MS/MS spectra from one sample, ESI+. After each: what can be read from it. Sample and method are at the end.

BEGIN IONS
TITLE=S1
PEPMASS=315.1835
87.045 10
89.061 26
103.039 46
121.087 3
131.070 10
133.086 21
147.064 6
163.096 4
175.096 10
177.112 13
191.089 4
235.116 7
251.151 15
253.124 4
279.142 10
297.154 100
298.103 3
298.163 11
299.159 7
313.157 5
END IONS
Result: Probably not a sample metabolite as such: magnesium adduct ion, MgC15H31O3S+. Estimated probability 0.50. tR 2.2 min.

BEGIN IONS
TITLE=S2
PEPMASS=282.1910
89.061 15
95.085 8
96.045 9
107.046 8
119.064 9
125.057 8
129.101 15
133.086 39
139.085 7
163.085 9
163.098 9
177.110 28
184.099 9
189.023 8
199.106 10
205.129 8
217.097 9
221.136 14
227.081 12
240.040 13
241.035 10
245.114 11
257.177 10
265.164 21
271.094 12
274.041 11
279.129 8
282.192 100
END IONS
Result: Ion formula probably C12H28NO6+. tR 2.4 min.

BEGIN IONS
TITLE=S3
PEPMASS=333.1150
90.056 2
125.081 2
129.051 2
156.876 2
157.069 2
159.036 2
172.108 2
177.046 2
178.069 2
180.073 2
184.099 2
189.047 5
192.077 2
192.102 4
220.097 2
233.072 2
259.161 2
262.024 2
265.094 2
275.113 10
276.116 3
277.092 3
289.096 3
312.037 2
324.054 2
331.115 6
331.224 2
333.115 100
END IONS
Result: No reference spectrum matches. No confident formula. Fragments with one fitting formula: 90.056 C3H8NO2+. tR 2.2 min.

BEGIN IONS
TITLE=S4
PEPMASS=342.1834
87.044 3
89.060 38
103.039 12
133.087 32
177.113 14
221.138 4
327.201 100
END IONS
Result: Probably not a sample metabolite as such: magnesium adduct ion, MgC18H28N3S+. Estimated probability 0.64. tR 2.4 min.

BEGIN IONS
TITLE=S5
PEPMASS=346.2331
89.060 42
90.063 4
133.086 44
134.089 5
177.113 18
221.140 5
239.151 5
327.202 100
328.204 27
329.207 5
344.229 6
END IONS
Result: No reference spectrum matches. No confident formula. Fragments with one fitting formula: 89.060 C4H9O2+. Commonly read as 89.060 (polyethylene glycol unit), though other structures fit. tR 2.4 min.

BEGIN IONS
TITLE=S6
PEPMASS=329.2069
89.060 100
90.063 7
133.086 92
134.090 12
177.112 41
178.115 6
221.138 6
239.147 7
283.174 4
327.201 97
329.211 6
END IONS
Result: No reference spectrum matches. No confident formula. Fragments with one fitting formula: 89.060 C4H9O2+. Commonly read as 89.060 (polyethylene glycol unit), though other structures fit. tR 2.4 min.

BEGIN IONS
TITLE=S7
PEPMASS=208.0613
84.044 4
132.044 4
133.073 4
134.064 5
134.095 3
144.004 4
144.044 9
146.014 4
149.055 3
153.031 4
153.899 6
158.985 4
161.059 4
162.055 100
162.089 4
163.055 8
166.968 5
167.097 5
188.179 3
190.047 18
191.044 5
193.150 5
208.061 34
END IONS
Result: Ion C10H10NO4+, likely [M+H]+ of C10H9NO4; structure open. A better scan would help confirm this. Estimated probability 0.92. tR 2.1 min.
Fragment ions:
84.044 = C4H6NO+
144.044 = C9H6NO+
162.055 = C9H8NO2+
208.061 = C10H10NO4+ precursor

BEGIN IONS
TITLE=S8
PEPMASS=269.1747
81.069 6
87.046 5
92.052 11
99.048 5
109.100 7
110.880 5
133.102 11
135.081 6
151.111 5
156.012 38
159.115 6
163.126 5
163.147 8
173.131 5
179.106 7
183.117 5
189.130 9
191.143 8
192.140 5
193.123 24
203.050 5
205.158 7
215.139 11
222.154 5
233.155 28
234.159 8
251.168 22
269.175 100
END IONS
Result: Ion formula C15H25O4+; adduct and structure open. tR 2.5 min.

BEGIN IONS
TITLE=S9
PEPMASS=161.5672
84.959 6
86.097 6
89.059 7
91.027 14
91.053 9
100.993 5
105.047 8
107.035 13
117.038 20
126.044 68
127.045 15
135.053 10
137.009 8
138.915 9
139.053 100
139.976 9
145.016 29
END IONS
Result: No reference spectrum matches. No confident formula. tR 2.2 min.

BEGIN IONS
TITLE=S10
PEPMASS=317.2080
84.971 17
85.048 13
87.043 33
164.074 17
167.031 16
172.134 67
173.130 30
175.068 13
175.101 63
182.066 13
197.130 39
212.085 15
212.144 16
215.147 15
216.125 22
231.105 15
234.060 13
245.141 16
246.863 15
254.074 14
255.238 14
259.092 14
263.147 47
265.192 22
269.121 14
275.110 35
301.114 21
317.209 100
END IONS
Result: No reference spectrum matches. No confident formula. Fragments with one fitting formula: 87.043 C4H7O2+. tR 2.1 min.

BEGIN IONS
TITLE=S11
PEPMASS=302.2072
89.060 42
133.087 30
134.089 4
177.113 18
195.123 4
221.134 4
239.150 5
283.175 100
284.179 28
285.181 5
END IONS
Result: Probably not a sample metabolite as such: magnesium adduct ion, MgC16H31O2Na+. Estimated probability 0.53. tR 2.2 min.

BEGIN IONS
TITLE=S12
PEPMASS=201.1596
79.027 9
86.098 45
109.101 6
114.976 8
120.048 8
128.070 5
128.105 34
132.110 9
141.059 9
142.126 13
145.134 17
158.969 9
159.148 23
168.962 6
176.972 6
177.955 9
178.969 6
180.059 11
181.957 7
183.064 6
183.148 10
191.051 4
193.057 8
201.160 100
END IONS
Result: Ion C10H21N2O2+, likely [M+H]+ of C10H20N2O2; structure open. tR 2.0 min.

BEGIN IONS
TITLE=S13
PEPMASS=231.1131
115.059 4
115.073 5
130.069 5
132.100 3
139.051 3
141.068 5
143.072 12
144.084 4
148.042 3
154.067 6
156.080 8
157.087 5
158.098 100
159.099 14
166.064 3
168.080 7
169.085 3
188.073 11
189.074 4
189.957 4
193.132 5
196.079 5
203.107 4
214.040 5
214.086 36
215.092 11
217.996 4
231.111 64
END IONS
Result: Ion formula C13H15N2O2+; adduct and structure open. A better scan would help confirm this. tR 2.2 min.

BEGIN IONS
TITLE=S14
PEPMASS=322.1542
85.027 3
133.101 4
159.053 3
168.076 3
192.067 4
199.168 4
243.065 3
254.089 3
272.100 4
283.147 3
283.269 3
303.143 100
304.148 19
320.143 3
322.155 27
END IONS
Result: Ion formula probably C19H20N3O2+. A better scan would help confirm this. tR 2.0 min.

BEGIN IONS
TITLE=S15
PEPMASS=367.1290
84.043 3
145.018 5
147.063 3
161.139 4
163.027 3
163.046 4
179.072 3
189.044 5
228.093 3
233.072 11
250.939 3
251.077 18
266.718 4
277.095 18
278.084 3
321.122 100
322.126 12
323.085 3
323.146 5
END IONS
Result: Ion formula probably C20H19N2O5+. Estimated probability 0.60. tR 2.2 min.
Fragment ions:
233.072 = C15H9N2O+
251.077 = C12H13NO5+•
277.095 = C17H13N2O2+
321.122 = C19H17N2O3+

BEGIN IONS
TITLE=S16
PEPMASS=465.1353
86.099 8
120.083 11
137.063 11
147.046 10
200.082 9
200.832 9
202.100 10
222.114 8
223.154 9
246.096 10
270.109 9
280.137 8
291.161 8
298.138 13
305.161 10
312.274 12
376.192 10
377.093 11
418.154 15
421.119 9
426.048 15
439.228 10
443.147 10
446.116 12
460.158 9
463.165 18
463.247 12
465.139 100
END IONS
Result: Ion formula probably C20H26NaO11+. A better scan would help confirm this. tR 2.2 min.

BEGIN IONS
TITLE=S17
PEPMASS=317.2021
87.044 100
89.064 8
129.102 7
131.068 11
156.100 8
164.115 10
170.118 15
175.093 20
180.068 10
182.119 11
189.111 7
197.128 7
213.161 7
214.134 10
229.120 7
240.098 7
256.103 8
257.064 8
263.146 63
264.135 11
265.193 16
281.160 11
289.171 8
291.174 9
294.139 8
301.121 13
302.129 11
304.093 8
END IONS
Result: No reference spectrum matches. No confident formula. Fragments with one fitting formula: 170.118 C9H16NO2+, 129.102 C6H13N2O+, 87.044 C4H7O2+. tR 2.0 min.

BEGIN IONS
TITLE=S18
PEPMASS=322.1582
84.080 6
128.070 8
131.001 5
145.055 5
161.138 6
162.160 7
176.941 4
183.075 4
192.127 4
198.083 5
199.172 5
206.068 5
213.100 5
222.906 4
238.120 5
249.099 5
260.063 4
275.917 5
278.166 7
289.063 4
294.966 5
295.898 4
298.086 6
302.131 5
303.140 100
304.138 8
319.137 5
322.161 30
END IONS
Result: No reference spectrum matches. No confident formula. Fragments with one fitting formula: 162.160 C7H20N3O+, 84.080 C5H10N+. tR 2.0 min.

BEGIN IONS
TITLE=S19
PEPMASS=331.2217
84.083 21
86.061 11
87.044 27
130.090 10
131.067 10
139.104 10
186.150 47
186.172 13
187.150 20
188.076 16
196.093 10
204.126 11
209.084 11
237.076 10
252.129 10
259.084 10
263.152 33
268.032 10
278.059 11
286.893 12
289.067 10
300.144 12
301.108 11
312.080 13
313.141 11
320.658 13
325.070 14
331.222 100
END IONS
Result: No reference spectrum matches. Ranked ion formulas (unconfirmed): C16H31N2O5+ (score 0.33, explains 31%). Fragments with one fitting formula: 87.044 C4H7O2+, 86.061 C4H8NO+. tR 2.3 min.

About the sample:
Organism or sample type: Homo sapiens
MS platform: maXis impact HD
Sample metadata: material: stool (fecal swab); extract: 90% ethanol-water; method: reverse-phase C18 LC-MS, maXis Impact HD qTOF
Data set: American Gut Phase 1 - Metabolomics
Tags: human, stool, fecal, metabolome
Repository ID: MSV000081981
